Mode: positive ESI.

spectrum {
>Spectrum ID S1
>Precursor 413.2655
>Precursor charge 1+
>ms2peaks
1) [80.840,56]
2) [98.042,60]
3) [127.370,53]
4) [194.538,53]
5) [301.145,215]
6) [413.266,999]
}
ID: Ion formula C24H38NaO4+; adduct and structure open. This scan alone may not settle the call. Elutes at 42 s.

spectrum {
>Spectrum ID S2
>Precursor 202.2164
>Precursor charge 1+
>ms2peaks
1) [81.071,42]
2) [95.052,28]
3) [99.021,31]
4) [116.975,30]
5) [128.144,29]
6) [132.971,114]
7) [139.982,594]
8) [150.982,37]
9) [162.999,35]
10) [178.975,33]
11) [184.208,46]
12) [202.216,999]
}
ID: Ion formula probably C12H28NO+. The call may need more than this one scan. Elutes at 225 s.

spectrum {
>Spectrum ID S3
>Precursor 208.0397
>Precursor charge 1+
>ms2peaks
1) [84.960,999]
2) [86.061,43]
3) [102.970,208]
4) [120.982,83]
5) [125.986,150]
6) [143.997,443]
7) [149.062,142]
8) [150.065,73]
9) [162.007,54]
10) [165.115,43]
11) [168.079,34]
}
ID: Probably not a sample metabolite as such: calcium adduct ion, CaC7H10N3O2+. Elutes at 265 s.

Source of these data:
Source given for the study: drinking fountain
Instrument: Q Exactive
Preparation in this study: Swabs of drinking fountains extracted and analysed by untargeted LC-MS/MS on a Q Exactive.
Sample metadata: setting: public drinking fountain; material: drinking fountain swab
Title: Wide MS Course Human Habitat Group 5
Repository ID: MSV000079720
